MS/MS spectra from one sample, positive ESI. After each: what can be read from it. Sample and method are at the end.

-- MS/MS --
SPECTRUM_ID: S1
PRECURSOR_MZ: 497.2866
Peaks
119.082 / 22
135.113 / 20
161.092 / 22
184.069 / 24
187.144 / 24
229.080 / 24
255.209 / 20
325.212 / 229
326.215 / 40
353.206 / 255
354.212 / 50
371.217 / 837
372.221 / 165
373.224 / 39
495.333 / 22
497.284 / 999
Tentative composition C28H42NaO6+. This scan alone may not settle the call. Confidence 0.84. Eluted at 6.4 min.
Ranked candidates for C28H42O6 [M+Na]+: Ambruticin, CCC1OC(C(C)=CC(C)C=CC2C(C)C2C=CC2OC(CC(=O)O)CC(O)C2O)CC=C1C 0.24 | other 0.76
Peak assignments: 497.284 precursor | 371.217 C21H32NaO4+ | 325.212 C20H30NaO2+

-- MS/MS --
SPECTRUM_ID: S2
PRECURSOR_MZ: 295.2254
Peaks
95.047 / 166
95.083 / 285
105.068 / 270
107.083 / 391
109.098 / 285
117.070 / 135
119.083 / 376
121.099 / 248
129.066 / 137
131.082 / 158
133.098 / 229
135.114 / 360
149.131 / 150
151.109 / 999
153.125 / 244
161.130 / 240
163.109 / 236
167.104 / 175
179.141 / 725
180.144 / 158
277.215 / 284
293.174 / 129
Tentative composition C18H31O3+. This scan alone may not settle the call. Some main peaks are unassigned, so the spectrum may be mixed. Eluted at 6.2 min.

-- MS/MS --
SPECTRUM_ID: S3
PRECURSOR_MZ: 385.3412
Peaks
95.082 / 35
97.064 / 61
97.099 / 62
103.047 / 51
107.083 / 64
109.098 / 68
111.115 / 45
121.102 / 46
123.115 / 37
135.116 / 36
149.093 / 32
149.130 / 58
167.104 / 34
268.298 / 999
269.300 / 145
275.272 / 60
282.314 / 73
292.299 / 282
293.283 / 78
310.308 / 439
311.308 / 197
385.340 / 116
Tentative composition C22H45N2O3+. This scan alone may not settle the call. Confidence 0.79. Eluted at 6.6 min.
Peak assignments: 385.340 precursor | 293.283 C20H37O+ | 292.299 C20H38N+ | 275.272 C20H35+ | 268.298 C18H38N+ | 121.102 C9H13+ | 97.064 C6H9O+

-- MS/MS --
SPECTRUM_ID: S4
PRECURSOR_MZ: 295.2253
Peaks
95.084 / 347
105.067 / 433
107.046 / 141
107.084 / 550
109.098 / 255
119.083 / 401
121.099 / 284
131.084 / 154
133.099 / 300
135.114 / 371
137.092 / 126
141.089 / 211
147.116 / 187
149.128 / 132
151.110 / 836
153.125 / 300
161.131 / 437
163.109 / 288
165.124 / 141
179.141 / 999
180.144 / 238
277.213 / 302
Tentative composition C18H31O3+. This scan alone may not settle the call. Some main peaks are unassigned, so the spectrum may be mixed. Eluted at 6.2 min.

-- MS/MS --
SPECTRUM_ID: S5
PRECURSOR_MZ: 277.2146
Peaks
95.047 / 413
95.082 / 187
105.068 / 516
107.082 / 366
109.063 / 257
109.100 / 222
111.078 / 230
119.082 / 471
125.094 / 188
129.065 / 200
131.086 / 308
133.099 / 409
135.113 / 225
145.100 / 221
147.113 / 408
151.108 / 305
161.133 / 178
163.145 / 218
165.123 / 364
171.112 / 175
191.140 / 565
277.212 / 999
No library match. Formula: undetermined. Small ions: 161.133 C12H17+. Eluted at 6.3 min.

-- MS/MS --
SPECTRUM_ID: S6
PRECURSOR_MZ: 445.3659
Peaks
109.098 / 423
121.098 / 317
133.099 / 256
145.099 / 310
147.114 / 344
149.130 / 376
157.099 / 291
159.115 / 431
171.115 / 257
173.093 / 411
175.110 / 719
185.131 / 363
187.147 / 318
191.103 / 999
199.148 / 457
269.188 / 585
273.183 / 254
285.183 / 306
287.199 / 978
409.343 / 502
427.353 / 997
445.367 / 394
Ion formula C29H49O3+; adduct and structure open. This scan alone may not settle the call. Some main peaks are unassigned, so the spectrum may be mixed. Eluted at 6.6 min.

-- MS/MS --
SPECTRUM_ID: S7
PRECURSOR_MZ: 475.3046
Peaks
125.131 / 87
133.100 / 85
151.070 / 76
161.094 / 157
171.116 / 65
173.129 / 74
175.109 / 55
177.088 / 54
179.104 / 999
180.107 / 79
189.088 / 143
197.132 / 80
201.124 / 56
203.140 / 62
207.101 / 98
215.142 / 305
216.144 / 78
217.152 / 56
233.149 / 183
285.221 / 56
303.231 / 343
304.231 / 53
Ion formula C28H43O6+; adduct and structure open. This scan alone may not settle the call. Some main peaks are unassigned, so the spectrum may be mixed. Eluted at 6.3 min.

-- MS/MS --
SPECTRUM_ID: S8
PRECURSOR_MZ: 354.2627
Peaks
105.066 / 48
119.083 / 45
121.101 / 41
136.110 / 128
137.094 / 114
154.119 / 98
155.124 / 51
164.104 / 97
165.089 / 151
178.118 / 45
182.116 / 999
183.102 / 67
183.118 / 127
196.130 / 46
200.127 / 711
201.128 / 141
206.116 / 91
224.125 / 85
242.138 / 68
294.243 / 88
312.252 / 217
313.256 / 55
Ion formula C20H36NO4+; adduct and structure open. This scan alone may not settle the call. Some main peaks are unassigned, so the spectrum may be mixed. Eluted at 6.1 min.

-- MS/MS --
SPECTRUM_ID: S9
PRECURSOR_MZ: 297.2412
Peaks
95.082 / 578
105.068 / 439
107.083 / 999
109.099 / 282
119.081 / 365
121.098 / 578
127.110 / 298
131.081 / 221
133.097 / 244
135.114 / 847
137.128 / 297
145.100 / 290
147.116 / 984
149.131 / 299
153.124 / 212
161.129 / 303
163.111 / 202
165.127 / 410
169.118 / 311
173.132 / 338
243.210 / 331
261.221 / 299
Ion formula C18H33O3+; adduct and structure open. This scan alone may not settle the call. Some main peaks are unassigned, so the spectrum may be mixed. Eluted at 6.5 min.

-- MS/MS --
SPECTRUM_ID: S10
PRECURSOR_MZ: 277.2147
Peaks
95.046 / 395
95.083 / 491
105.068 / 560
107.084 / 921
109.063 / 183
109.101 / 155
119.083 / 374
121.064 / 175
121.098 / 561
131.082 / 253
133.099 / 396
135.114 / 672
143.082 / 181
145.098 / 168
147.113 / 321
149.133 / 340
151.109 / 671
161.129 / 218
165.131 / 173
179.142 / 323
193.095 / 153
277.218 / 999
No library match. Formula: undetermined. Small ions: 149.133 C11H17+, 109.101 C8H13+. Eluted at 6.2 min.

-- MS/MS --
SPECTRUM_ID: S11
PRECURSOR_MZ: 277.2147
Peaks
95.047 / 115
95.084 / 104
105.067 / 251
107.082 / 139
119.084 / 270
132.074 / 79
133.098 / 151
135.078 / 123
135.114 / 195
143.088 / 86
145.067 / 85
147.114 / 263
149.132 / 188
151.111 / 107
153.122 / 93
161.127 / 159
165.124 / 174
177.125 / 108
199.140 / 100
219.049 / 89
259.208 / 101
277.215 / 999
Ion formula C18H29O2+; adduct and structure open. This scan alone may not settle the call. Some main peaks are unassigned, so the spectrum may be mixed. Eluted at 6.3 min.

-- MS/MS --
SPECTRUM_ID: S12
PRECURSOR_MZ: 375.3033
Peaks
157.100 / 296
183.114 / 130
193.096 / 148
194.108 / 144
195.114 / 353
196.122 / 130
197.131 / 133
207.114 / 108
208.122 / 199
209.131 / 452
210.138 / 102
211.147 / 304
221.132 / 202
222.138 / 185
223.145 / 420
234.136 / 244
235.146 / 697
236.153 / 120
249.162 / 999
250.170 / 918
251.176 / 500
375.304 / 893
Tentative composition C28H39+. This scan alone may not settle the call. Eluted at 6.5 min.

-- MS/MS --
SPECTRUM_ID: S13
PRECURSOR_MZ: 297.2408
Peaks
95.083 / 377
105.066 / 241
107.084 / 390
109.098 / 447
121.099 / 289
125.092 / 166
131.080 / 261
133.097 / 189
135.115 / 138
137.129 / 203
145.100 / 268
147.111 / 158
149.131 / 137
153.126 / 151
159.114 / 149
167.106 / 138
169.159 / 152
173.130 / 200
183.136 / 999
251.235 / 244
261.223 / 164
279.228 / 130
Tentative composition C18H33O3+. Some main peaks are unassigned, so the spectrum may be mixed. Eluted at 6.5 min.

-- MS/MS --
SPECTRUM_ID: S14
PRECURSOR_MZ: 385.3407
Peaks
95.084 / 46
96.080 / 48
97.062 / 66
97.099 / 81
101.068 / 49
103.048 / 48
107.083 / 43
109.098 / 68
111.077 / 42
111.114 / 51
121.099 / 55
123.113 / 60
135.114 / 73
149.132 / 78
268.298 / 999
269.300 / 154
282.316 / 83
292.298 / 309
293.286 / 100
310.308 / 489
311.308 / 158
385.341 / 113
Tentative composition C22H45N2O3+. This scan alone may not settle the call. Eluted at 6.6 min.

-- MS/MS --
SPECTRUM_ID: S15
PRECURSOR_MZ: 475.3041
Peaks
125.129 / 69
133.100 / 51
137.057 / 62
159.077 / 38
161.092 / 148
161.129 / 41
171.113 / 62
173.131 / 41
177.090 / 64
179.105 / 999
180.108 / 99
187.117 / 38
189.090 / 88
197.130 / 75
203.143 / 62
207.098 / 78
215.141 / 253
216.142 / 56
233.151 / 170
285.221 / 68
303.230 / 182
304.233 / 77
Ion formula C28H43O6+; adduct and structure open. This scan alone may not settle the call. Some main peaks are unassigned, so the spectrum may be mixed. Eluted at 6.4 min.

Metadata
Organism: Atta texana
MS platform: maXis
Run details: method: C18 reversed phase LC, maXis Q-TOF, ESI positive; material: fungus garden; extract: dichloromethane-methanol (2:1); setting: fungus garden layer A
Dataset: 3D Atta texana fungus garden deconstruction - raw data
Tags: Atta texana, Fungus-growing Atta texana
MassIVE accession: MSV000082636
